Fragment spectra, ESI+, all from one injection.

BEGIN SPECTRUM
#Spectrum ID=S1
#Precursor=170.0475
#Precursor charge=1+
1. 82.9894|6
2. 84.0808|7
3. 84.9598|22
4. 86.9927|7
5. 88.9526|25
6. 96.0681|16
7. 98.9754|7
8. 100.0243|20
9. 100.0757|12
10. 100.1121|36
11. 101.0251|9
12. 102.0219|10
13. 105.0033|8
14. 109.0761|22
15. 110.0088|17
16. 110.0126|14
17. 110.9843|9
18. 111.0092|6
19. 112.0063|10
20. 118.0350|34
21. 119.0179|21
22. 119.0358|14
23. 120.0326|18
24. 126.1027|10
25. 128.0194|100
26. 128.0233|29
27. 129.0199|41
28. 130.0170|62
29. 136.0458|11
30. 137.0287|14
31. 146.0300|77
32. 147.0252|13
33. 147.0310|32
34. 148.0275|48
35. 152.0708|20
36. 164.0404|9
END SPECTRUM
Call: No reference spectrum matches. No confident formula. Low-mass fragments fit 109.0761 C6H9N2+. Retention time: 0.2 min.

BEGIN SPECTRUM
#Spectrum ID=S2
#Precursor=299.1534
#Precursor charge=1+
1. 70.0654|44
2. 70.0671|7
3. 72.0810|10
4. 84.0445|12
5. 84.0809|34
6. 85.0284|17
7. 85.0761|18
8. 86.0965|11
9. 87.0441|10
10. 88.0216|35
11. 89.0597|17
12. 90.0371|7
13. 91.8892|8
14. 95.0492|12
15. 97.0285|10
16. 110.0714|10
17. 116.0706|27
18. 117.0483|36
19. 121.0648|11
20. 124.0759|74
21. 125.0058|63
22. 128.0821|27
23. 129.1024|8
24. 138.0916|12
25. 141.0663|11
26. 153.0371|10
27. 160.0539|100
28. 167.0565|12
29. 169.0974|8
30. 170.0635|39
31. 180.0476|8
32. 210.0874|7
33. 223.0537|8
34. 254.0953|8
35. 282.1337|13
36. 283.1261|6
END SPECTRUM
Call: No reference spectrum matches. Ranked ion formulas (unconfirmed): C13H23N4O2S+ (96% of fragment height). Low-mass fragments fit 169.0974 C8H13N2O2+, 167.0565 C6H7N4O2+, 141.0663 C6H9N2O2+, 138.0916 C8H12NO+, 129.1024 C6H13N2O+, 128.0821 C5H10N3O+, 124.0759 C7H10NO+, 121.0648 C8H9O+, 116.0706 C5H10NO2+, 110.0714 C5H8N3+, 97.0285 C5H5O2+, 95.0492 C6H7O+, 89.0597 C4H9O2+, 87.0441 C4H7O2+, 86.0965 C5H12N+, 85.0761 C4H9N2+, 85.0284 C4H5O2+, 84.0809 C5H10N+, 84.0445 C4H6NO+, 72.0810 C4H10N+, 70.0654 C4H8N+. Retention time: 0.4 min.

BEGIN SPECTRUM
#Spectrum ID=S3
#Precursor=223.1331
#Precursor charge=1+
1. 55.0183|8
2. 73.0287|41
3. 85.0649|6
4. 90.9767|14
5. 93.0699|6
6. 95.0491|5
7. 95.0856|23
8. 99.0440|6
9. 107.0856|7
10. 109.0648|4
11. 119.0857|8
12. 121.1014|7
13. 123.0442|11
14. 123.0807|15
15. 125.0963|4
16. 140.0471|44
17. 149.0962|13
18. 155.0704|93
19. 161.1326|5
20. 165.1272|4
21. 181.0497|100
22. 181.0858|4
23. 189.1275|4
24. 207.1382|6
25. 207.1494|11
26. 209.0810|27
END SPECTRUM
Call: Composition C13H19O3+; not identified further. Retention time: 2.3 min.
Fragment ions: 181.0858 C10H13O3+; 165.1272 C11H17O+; 161.1326 C12H17+; 155.0704 C8H11O3+; 149.0962 C10H13O+; 140.0471 C7H8O3+•; 125.0963 C8H13O+; 123.0807 C8H11O+; 123.0442 C7H7O2+; 121.1014 C9H13+; 119.0857 C9H11+; 109.0648 C7H9O+; 107.0856 C8H11+; 99.0440 C5H7O2+; 95.0856 C7H11+; 95.0491 C6H7O+; 93.0699 C7H9+; 85.0649 C5H9O+; 73.0287 C3H5O2+; 55.0183 C3H3O+

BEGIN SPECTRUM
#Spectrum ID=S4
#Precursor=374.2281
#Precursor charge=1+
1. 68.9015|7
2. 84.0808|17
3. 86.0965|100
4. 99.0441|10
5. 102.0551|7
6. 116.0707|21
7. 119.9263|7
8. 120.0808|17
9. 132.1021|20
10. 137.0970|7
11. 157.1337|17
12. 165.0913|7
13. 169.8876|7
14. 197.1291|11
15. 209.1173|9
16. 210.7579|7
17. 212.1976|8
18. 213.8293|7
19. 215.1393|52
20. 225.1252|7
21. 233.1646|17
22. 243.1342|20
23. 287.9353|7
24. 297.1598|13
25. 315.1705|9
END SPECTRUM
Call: Tentative composition C17H32N3O6+. Retention time: 2.6 min.
Possible structures for C17H31N3O6 [M+H]+ (probability): 0.10 Leu-Glu-Leu, CC(C)CC(N)C(=O)NC(CCC(=O)O)C(=O)NC(CC(C)C)C(=O)O; 0.07 Ile-Glu-Ile, CCC(C)C(N)C(=O)NC(CCC(=O)O)C(=O)NC(C(=O)O)C(C)CC; 0.05 Leu-Glu-Ile, CCC(C)C(NC(=O)C(CCC(=O)O)NC(=O)C(N)CC(C)C)C(=O)O; 0.05 Glu-Ile-Leu, CCC(C)C(NC(=O)C(N)CCC(=O)O)C(=O)NC(CC(C)C)C(=O)O; 0.73 not listed
Fragment ions: 243.1342 C11H19N2O4+; 233.1646 C14H21N2O+; 215.1393 C10H19N2O3+; 209.1173 C12H17O3+; 197.1291 C10H17N2O2+; 165.0913 C10H13O2+; 157.1337 C8H17N2O+; 137.0970 C9H13O+; 132.1021 C6H14NO2+; 120.0808 C8H10N+; 116.0707 C5H10NO2+; 102.0551 C4H8NO2+; 99.0441 C5H7O2+; 86.0965 C5H12N+; 84.0808 C5H10N+

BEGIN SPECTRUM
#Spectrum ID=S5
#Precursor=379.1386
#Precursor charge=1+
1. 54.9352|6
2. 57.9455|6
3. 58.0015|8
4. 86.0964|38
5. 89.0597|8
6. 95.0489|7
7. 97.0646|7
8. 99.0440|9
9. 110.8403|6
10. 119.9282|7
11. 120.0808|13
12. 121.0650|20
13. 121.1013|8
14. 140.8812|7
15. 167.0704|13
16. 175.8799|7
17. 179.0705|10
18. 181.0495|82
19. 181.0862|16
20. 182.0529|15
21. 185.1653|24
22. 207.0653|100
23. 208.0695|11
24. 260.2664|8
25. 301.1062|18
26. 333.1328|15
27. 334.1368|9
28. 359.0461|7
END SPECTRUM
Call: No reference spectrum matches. No confident formula. Neutral losses: CH2O2 to 333.1328. Low-mass fragments fit 121.1013 C9H13+, 121.0650 C8H9O+, 120.0808 C8H10N+, 99.0440 C5H7O2+, 97.0646 C6H9O+, 95.0489 C6H7O+, 89.0597 C4H9O2+, 86.0964 C5H12N+. Retention time: 2.8 min.

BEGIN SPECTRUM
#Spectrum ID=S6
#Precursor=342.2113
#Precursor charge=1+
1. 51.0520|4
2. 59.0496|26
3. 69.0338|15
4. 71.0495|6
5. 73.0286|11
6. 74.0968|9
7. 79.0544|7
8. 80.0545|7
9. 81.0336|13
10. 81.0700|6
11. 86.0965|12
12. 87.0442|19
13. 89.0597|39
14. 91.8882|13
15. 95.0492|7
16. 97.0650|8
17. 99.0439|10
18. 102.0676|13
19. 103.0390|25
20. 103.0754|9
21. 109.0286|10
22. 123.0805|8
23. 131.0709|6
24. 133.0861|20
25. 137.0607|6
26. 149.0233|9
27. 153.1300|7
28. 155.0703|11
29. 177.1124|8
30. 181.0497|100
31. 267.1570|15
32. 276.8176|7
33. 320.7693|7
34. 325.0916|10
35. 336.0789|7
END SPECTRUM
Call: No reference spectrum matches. No confident formula. Low-mass fragments fit 155.0703 C8H11O3+, 133.0861 C6H13O3+, 131.0709 C6H11O3+, 123.0805 C8H11O+, 109.0286 C6H5O2+, 103.0754 C5H11O2+, 103.0390 C4H7O3+, 99.0439 C5H7O2+, 97.0650 C6H9O+, 95.0492 C6H7O+, 89.0597 C4H9O2+, 87.0442 C4H7O2+, 86.0965 C5H12N+, 81.0700 C6H9+, 81.0336 C5H5O+, 79.0544 C6H7+, 74.0968 C4H12N+, 73.0286 C3H5O2+, 71.0495 C4H7O+, 69.0338 C4H5O+, 59.0496 C3H7O+. Retention time: 2.9 min.

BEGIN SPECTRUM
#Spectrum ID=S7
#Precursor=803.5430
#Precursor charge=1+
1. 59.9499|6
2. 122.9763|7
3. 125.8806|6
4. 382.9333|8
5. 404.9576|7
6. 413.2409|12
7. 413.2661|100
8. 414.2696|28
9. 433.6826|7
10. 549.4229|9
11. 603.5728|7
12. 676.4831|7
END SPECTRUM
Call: Tentative composition C48H76NaO8+. Retention time: 4.7 min.
Fragment ions: 413.2661 C24H38NaO4+

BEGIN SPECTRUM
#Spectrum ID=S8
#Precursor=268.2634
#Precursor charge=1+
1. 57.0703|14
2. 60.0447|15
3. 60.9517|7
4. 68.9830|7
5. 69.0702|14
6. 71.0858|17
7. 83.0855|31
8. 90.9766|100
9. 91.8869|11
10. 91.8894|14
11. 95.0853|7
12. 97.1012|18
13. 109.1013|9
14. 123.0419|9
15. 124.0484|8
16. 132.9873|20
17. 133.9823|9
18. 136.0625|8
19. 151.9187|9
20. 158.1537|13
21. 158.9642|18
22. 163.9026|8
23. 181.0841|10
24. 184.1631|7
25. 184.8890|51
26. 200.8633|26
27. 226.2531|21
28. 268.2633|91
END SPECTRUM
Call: Tentative composition C17H34NO+. This scan alone may not settle the call. Some main peaks are unassigned, so the spectrum may be mixed. Retention time: 6.7 min.

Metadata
Sample origin: Homo sapiens
Acquired on: Q Exactive
Run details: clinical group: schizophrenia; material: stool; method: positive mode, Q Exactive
Project: Schizophrenia and aging study
